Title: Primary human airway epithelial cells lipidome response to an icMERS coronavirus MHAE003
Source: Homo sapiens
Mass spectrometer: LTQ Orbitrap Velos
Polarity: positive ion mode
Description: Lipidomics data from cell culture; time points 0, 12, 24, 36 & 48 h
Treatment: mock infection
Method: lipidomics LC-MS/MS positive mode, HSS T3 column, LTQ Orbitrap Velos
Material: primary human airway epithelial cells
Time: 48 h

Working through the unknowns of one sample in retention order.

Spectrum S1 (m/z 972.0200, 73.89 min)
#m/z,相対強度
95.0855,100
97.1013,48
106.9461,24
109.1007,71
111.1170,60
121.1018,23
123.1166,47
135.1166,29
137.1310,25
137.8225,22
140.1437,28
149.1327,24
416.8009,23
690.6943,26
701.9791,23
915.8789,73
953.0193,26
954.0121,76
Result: Neutral losses: H2O to 954.0121. Small ions: 149.1327 C11H17+, 140.1437 C9H18N+, 135.1166 C10H15+, 123.1166 C9H15+, 121.1018 C9H13+, 111.1170 C8H15+, 109.1007 C8H13+, 97.1013 C7H13+, 95.0855 C7H11+.

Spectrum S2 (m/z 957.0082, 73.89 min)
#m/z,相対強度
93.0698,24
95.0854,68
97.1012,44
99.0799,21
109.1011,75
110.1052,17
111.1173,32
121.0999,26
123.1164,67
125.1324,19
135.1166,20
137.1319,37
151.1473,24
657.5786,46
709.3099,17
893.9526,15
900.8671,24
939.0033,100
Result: Neutral losses: H2O to 939.0033. Small ions: 151.1473 C11H19+, 137.1319 C10H17+, 135.1166 C10H15+, 125.1324 C9H17+, 123.1164 C9H15+, 111.1173 C8H15+, 109.1011 C8H13+, 97.1012 C7H13+, 95.0854 C7H11+, 93.0698 C7H9+.

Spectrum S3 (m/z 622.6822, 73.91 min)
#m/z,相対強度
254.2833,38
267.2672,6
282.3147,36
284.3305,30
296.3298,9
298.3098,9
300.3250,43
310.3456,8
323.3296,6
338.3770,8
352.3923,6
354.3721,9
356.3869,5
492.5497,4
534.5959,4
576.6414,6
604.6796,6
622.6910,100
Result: Neutral losses: C2H6O to 576.6414. Formula candidates: C42H88NO+, score 0.74. Assuming C42H88NO+: fragments: 576.6414 C40H82N+, 534.5959 C37H76N+, 492.5497 C34H70N+, 356.3869 C23H50NO+, 354.3721 C23H48NO+, 352.3923 C24H50N+, 338.3770 C23H48N+, 323.3296 C22H43O+, 310.3456 C21H44N+, 300.3250 C19H42NO+, 298.3098 C19H40NO+, 296.3298 C20H42N+, 284.3305 C19H42N+, 282.3147 C19H40N+, 267.2672 C18H35O+, 254.2833 C17H36N+.

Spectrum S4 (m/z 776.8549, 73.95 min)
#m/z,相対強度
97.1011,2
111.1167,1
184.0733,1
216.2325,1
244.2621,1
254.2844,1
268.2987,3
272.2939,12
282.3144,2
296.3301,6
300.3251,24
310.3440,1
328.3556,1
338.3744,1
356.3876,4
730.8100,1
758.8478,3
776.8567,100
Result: Neutral losses: H2O to 758.8478. Small ions: 97.1011 C7H13+.

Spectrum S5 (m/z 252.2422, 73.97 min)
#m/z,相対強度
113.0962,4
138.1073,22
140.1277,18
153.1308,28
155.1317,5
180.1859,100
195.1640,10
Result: C15H30N3+; most likely C15H29N3 as [M+H]+. No structure assigned. This scan alone may not settle the call.

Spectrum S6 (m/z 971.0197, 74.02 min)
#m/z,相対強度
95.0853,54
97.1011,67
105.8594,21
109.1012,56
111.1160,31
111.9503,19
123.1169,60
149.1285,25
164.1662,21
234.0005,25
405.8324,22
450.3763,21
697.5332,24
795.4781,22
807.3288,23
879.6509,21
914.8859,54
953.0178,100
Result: Small ions: 123.1169 C9H15+, 111.1160 C8H15+, 109.1012 C8H13+, 97.1011 C7H13+, 95.0853 C7H11+.

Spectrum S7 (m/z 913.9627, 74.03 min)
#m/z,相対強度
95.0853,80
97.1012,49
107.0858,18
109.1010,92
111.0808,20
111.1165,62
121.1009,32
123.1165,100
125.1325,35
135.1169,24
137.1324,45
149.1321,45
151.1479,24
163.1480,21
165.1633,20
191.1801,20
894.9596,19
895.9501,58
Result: Neutral losses: H2O to 895.9501. Small ions: 165.1633 C12H21+, 163.1480 C12H19+, 151.1479 C11H19+, 149.1321 C11H17+, 137.1324 C10H17+, 135.1169 C10H15+, 125.1325 C9H17+, 123.1165 C9H15+, 121.1009 C9H13+, 111.1165 C8H15+, 111.0808 C7H11O+, 109.1010 C8H13+, 107.0858 C8H11+, 97.1012 C7H13+, 95.0853 C7H11+.

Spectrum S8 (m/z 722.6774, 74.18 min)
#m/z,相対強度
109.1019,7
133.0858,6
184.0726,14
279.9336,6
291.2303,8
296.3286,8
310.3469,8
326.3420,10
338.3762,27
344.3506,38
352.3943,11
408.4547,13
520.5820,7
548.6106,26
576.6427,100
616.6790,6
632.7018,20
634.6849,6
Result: Formula candidates: C49H88NO2+, score 0.77. Top candidate: [M+NH4]+ of C49H84O2. Assuming C49H88NO2+: peaks explained: 576.6427 C40H82N+, 548.6106 C38H78N+, 520.5820 C36H74N+, 408.4547 C28H58N+, 352.3943 C24H50N+, 344.3506 C21H46NO2+, 338.3762 C23H48N+, 326.3420 C21H44NO+, 310.3469 C21H44N+, 296.3286 C20H42N+, 291.2303 C19H31O2+, 109.1019 C8H13+.

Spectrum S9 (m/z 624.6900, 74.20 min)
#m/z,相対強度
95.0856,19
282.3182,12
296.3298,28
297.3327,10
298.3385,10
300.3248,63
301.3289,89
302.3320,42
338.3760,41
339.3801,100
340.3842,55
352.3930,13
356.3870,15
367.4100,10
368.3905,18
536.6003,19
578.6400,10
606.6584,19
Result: Small ions: 95.0856 C7H11+.

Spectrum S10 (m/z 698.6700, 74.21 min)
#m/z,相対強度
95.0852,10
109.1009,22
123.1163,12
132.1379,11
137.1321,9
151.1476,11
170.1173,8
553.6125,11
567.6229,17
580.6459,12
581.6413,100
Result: Likely inorganic or metal-containing ion.

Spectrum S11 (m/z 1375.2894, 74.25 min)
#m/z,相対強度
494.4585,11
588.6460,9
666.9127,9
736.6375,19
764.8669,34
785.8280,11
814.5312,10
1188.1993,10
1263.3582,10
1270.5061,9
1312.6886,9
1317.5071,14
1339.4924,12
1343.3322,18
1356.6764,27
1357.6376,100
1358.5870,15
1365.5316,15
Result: Ion formula probably C94H168NO4+. Another ion of the same compound would help confirm this.

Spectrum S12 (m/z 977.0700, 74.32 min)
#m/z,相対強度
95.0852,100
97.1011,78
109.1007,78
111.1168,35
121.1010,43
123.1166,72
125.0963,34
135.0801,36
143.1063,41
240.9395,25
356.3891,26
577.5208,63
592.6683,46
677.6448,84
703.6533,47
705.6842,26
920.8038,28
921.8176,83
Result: Small ions: 125.0963 C8H13O+, 123.1166 C9H15+, 121.1010 C9H13+, 111.1168 C8H15+, 109.1007 C8H13+, 97.1011 C7H13+, 95.0852 C7H11+.

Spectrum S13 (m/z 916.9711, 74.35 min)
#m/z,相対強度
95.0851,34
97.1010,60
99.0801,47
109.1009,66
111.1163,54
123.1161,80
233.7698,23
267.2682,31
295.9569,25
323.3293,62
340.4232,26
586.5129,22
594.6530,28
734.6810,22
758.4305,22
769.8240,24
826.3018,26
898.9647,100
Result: Neutral losses: H2O to 898.9647. Small ions: 123.1161 C9H15+, 111.1163 C8H15+, 109.1009 C8H13+, 97.1010 C7H13+, 95.0851 C7H11+.

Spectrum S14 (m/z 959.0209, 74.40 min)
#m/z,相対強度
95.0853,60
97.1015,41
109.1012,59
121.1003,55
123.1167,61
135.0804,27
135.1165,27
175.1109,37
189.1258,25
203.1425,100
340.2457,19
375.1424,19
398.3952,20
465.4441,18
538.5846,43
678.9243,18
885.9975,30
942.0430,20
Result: Ion formula probably C65H132NO2+.

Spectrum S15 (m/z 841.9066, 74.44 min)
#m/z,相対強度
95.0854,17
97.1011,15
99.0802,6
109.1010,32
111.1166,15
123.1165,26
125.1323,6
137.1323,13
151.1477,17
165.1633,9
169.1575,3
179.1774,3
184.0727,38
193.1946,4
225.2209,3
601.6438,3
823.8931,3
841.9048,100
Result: Small ions: 165.1633 C12H21+, 151.1477 C11H19+, 137.1323 C10H17+, 125.1323 C9H17+, 123.1165 C9H15+, 111.1166 C8H15+, 109.1010 C8H13+, 97.1011 C7H13+, 95.0854 C7H11+.

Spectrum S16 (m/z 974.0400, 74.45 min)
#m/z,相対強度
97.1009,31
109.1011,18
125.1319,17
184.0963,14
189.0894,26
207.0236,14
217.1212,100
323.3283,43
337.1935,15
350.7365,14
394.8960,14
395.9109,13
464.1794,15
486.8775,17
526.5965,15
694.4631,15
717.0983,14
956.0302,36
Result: Neutral losses: H2O to 956.0302. Small ions: 125.1319 C9H17+, 109.1011 C8H13+, 97.1009 C7H13+.

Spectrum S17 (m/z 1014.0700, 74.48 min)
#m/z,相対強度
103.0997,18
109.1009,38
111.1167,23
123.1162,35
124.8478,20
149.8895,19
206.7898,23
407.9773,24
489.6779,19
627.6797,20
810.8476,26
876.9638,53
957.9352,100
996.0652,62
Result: Neutral losses: H2O to 996.0652. Small ions: 123.1162 C9H15+, 111.1167 C8H15+, 109.1009 C8H13+.

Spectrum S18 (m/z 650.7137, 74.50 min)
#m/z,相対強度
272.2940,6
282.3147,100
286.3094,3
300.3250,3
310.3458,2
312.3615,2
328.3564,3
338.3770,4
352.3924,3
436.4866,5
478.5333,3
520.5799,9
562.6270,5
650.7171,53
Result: C44H92NO+; most likely C44H91NO as [M+H]+. No structure assigned.
Fragment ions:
- 272.2940 C17H38NO+
- 282.3147 C19H40N+
- 338.3770 C23H48N+
- 436.4866 C30H62N+
- 520.5799 C36H74N+
- 562.6270 C39H80N+
- 650.7171 C44H92NO+ precursor

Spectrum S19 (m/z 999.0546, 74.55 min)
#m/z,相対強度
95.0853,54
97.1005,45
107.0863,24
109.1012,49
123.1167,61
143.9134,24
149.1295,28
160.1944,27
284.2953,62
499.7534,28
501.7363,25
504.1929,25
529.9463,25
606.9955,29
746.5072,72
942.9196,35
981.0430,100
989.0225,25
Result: Neutral losses: H2O to 981.0430. Small ions: 123.1167 C9H15+, 109.1012 C8H13+, 107.0863 C8H11+, 97.1005 C7H13+, 95.0853 C7H11+.

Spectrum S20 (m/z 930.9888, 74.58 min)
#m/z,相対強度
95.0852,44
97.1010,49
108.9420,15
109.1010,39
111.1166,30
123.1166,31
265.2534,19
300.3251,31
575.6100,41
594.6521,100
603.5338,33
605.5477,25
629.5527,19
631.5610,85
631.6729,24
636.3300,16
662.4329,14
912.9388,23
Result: Ion formula probably C63H128NO2+.
Fragment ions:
- 95.0852 C7H11+
- 97.1010 C7H13+
- 109.1010 C8H13+
- 111.1166 C8H15+
- 123.1166 C9H15+
- 265.2534 C18H33O+
- 300.3251 C19H42NO+
- 575.6100 C40H79O+
- 594.6521 C40H84NO+
- 631.6729 C44H87O+

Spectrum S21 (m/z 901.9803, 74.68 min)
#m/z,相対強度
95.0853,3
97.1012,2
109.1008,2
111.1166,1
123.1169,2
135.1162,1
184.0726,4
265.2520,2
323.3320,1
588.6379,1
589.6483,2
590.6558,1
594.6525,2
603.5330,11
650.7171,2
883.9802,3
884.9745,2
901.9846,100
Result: Small ions: 135.1162 C10H15+, 123.1169 C9H15+, 111.1166 C8H15+, 109.1008 C8H13+, 97.1012 C7H13+, 95.0853 C7H11+.

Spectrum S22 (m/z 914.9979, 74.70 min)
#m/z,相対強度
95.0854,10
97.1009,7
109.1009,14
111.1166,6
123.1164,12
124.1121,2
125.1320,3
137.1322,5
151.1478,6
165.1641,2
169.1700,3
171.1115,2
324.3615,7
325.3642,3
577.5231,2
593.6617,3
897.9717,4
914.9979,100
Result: Neutral losses: NH3 to 897.9717. Small ions: 169.1700 C10H21N2+, 165.1641 C12H21+, 151.1478 C11H19+, 137.1322 C10H17+, 125.1320 C9H17+, 124.1121 C8H14N+, 123.1164 C9H15+, 111.1166 C8H15+, 109.1009 C8H13+, 97.1009 C7H13+, 95.0854 C7H11+.

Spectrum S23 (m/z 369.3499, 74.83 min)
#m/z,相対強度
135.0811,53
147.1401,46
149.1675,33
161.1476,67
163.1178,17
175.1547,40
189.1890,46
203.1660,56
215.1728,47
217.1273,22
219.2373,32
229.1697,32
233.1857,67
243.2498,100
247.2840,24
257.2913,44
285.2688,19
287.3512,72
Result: The ion is C27H45+. This scan alone may not settle the call. Some main peaks are unassigned, so the spectrum may be mixed.

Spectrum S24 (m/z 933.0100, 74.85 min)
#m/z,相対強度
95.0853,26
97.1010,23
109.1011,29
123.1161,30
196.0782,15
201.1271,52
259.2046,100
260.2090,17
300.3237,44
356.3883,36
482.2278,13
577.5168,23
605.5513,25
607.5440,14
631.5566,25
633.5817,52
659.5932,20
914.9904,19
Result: Small ions: 123.1161 C9H15+, 109.1011 C8H13+, 97.1010 C7H13+, 95.0853 C7H11+.

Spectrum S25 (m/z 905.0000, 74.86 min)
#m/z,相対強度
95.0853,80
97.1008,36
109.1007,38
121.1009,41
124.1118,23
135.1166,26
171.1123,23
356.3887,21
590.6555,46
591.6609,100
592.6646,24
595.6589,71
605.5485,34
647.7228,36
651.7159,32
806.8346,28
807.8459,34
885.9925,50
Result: Small ions: 135.1166 C10H15+, 124.1118 C8H14N+, 121.1009 C9H13+, 109.1007 C8H13+, 97.1008 C7H13+, 95.0853 C7H11+.
